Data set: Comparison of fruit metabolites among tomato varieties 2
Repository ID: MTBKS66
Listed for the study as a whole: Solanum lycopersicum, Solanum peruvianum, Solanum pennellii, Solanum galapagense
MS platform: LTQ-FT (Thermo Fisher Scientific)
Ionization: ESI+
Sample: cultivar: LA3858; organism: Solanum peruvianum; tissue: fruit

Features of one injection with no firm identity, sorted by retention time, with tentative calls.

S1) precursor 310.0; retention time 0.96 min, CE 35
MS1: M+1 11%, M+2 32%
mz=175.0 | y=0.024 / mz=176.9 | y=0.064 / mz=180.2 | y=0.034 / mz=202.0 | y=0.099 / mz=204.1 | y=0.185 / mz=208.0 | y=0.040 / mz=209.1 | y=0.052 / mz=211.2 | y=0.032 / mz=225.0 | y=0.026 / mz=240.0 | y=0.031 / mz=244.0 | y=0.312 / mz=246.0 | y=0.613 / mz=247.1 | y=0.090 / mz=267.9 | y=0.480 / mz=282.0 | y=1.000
Reads as inorganic or metal-containing ion. This scan alone may not settle the call. (p = 0.78)

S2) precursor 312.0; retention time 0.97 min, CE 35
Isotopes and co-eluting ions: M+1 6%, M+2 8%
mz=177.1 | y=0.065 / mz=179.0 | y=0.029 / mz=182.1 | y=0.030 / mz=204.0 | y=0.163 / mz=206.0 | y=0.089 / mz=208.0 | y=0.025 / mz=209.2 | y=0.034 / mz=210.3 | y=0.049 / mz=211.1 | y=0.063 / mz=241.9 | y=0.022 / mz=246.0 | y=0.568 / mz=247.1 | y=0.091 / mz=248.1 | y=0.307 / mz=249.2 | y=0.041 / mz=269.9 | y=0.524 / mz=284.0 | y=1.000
Reads as inorganic or metal-containing ion. This scan alone may not settle the call. (p = 0.78)

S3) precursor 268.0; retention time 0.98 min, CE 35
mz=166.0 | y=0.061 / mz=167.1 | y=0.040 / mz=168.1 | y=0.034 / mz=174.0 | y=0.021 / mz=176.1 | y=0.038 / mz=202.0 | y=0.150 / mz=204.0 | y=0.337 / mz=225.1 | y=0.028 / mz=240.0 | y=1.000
Reads as inorganic or metal-containing ion. This scan alone may not settle the call. (p = 0.78)

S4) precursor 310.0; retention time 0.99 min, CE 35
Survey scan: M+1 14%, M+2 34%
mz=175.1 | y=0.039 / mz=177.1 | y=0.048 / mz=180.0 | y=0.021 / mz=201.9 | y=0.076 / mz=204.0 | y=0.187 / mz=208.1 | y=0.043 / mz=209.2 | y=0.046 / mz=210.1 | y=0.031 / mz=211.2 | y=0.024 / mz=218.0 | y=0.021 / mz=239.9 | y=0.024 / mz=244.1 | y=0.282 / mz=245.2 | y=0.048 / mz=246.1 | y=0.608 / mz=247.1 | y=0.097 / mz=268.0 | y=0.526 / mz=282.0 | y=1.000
Reads as inorganic or metal-containing ion. This scan alone may not settle the call. (p = 0.78)

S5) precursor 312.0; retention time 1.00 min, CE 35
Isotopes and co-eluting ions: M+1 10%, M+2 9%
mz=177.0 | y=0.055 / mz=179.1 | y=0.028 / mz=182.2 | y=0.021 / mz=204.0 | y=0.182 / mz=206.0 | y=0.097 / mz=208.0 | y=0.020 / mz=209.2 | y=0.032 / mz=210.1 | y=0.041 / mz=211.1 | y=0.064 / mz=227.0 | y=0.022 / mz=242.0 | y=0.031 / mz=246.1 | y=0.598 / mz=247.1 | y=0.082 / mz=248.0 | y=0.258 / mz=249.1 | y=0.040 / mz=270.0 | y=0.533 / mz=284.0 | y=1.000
Reads as inorganic or metal-containing ion. This scan alone may not settle the call. (p = 0.78)

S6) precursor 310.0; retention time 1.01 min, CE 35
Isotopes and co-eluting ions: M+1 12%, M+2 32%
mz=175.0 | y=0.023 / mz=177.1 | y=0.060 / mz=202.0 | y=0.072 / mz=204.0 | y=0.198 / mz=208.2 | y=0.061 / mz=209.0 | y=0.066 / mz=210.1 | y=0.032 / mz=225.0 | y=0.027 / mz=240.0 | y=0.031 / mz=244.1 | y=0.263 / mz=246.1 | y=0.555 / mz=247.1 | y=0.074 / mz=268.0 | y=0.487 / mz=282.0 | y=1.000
Reads as inorganic or metal-containing ion. This scan alone may not settle the call. (p = 0.78)

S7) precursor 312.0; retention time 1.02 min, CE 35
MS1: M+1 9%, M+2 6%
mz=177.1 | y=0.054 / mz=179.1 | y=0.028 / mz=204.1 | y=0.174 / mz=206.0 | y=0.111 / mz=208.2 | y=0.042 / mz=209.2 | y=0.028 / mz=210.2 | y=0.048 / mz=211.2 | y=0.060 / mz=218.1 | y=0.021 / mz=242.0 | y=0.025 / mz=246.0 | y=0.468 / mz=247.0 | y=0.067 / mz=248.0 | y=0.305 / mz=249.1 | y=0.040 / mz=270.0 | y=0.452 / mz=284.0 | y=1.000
Reads as inorganic or metal-containing ion. This scan alone may not settle the call. (p = 0.78)

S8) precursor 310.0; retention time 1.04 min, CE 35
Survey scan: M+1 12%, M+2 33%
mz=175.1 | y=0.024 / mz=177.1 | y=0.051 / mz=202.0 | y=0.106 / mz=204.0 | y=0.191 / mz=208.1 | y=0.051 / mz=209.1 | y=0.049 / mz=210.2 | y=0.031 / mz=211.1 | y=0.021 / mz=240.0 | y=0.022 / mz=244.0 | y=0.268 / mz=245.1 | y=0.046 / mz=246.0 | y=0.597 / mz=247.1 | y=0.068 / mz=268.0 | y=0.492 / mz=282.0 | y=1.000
Reads as inorganic or metal-containing ion. This scan alone may not settle the call. (p = 0.78)

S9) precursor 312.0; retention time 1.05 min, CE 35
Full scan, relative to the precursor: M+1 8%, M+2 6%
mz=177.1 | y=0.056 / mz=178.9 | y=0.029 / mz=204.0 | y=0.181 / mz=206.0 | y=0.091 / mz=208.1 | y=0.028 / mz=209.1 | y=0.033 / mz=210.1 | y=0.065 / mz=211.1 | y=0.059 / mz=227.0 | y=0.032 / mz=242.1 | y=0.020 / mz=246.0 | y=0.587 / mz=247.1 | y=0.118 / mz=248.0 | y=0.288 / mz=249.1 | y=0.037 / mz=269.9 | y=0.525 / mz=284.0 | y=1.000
Reads as inorganic or metal-containing ion. This scan alone may not settle the call. (p = 0.78)

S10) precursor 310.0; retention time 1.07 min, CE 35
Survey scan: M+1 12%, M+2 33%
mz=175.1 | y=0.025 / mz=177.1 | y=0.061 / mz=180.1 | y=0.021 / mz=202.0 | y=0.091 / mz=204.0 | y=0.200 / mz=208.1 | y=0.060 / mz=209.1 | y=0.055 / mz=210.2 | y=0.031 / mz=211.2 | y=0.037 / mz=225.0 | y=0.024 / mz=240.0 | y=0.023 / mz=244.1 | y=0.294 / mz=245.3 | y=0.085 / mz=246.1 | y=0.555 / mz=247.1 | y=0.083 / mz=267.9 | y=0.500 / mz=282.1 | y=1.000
Reads as inorganic or metal-containing ion. This scan alone may not settle the call. (p = 0.78)

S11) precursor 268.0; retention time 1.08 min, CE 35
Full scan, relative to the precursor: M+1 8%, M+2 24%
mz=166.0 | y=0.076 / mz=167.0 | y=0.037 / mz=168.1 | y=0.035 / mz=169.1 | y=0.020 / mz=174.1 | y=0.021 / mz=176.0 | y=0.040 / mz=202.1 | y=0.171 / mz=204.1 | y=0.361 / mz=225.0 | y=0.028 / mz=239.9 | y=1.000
Reads as inorganic or metal-containing ion. This scan alone may not settle the call. (p = 0.78)

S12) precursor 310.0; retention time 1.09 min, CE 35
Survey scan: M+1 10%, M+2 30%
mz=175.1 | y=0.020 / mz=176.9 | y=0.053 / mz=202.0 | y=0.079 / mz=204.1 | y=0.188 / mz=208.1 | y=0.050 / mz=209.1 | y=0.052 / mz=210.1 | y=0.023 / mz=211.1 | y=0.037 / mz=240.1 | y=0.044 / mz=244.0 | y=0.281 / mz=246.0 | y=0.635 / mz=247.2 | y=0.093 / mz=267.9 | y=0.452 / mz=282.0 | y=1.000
Reads as inorganic or metal-containing ion. This scan alone may not settle the call. (p = 0.78)

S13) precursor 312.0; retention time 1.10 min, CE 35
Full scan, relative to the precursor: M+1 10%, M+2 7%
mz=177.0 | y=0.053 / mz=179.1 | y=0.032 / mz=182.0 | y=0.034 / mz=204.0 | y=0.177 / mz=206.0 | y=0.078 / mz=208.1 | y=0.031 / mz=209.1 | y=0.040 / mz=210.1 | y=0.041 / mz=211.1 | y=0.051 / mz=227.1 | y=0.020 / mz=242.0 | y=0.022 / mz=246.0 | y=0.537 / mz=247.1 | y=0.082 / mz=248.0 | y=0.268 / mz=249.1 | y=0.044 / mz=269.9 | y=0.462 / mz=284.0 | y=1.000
Reads as inorganic or metal-containing ion. This scan alone may not settle the call. (p = 0.78)

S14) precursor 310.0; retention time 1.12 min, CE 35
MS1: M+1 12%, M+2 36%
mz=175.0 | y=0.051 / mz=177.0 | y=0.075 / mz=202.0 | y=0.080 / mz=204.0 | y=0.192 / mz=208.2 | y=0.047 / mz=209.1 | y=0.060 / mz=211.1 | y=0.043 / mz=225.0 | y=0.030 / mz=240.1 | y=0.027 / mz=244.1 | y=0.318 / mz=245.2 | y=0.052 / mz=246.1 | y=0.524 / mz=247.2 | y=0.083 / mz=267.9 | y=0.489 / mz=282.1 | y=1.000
Reads as inorganic or metal-containing ion. This scan alone may not settle the call. (p = 0.78)

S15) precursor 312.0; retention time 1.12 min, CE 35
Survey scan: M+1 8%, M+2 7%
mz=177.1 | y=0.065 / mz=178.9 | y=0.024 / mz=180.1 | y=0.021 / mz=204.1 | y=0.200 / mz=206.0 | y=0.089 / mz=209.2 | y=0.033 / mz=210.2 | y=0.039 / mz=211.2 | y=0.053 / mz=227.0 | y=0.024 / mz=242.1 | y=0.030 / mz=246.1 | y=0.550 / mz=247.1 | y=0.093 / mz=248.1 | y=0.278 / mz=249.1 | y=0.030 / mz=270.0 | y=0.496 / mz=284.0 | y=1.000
Reads as inorganic or metal-containing ion. This scan alone may not settle the call. (p = 0.78)

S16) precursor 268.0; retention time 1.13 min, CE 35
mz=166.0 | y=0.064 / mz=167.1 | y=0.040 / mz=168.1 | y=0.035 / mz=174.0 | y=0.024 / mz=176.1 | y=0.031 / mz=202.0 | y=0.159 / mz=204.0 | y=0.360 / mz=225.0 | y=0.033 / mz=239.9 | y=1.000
Reads as inorganic or metal-containing ion. This scan alone may not settle the call. (p = 0.78)

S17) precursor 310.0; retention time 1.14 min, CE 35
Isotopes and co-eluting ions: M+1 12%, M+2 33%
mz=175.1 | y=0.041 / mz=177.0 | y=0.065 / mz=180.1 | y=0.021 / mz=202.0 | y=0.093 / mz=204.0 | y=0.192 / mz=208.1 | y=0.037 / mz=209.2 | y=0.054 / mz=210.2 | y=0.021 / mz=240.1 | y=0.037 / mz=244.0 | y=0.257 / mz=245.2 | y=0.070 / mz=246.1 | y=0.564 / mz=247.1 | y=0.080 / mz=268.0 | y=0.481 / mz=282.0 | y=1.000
Reads as inorganic or metal-containing ion. This scan alone may not settle the call. (p = 0.78)

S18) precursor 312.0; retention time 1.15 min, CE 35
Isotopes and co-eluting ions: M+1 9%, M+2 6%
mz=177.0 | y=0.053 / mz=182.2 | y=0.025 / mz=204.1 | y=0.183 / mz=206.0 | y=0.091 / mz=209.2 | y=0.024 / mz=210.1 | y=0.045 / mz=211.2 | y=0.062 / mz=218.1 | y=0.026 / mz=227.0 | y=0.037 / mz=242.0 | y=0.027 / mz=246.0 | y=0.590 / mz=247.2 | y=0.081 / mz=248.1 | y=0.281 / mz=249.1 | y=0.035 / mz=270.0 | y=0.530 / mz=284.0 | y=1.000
Reads as inorganic or metal-containing ion. This scan alone may not settle the call. (p = 0.78)

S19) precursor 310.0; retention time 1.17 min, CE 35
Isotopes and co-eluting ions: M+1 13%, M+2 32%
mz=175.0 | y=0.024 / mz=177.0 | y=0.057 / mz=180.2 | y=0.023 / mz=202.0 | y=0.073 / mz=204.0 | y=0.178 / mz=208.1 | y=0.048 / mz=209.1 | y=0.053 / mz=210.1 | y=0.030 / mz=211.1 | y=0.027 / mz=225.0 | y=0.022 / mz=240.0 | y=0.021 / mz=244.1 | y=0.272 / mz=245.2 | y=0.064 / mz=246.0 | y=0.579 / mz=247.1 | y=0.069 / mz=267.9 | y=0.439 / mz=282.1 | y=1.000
Reads as inorganic or metal-containing ion. This scan alone may not settle the call. (p = 0.78)

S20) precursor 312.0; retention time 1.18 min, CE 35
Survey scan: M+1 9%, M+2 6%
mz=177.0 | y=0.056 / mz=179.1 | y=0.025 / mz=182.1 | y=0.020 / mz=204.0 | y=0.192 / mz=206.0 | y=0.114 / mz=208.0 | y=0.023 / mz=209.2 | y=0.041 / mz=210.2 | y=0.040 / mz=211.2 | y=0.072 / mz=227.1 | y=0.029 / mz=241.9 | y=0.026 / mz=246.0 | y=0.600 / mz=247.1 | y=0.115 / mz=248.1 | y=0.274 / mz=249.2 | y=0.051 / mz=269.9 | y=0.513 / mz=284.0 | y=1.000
Reads as inorganic or metal-containing ion. This scan alone may not settle the call. (p = 0.78)

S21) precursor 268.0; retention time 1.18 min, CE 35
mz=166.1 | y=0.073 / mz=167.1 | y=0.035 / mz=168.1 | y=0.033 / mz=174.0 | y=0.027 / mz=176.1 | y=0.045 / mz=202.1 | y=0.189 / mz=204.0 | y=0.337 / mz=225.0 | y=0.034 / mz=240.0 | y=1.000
Reads as inorganic or metal-containing ion. This scan alone may not settle the call. (p = 0.78)

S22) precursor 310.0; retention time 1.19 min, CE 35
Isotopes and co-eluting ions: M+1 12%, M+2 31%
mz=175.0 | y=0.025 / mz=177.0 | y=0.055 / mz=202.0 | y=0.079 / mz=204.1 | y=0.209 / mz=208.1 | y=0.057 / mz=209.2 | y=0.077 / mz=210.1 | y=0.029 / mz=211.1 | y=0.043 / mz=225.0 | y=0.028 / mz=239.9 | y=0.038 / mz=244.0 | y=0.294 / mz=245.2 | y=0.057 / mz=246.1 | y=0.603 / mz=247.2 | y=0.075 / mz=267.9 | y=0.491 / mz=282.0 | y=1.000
Reads as inorganic or metal-containing ion. This scan alone may not settle the call. (p = 0.78)

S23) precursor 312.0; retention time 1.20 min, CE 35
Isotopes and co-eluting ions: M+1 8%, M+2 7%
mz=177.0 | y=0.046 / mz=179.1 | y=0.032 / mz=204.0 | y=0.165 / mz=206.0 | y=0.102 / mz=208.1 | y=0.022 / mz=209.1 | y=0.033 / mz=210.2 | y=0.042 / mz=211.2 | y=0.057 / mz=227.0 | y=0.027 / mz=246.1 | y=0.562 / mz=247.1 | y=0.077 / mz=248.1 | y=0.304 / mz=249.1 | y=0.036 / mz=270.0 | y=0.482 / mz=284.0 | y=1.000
Reads as inorganic or metal-containing ion. This scan alone may not settle the call. (p = 0.78)

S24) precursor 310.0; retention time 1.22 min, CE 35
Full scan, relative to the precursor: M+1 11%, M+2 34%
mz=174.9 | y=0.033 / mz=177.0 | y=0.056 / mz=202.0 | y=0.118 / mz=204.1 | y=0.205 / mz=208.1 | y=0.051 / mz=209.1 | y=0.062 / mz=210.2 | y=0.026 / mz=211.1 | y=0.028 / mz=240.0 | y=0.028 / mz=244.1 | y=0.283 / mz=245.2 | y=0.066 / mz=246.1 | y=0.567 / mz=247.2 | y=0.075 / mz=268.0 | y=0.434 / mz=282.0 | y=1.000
Reads as inorganic or metal-containing ion. This scan alone may not settle the call. (p = 0.78)

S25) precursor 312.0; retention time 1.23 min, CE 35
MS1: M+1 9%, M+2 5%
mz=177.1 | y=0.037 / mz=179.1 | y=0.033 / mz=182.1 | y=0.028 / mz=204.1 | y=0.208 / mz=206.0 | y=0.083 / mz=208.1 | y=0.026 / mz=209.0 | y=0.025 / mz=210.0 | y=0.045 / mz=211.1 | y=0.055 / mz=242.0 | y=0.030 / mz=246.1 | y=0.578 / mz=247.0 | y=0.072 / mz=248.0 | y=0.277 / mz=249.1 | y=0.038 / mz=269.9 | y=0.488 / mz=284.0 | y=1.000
Reads as inorganic or metal-containing ion. This scan alone may not settle the call. (p = 0.78)
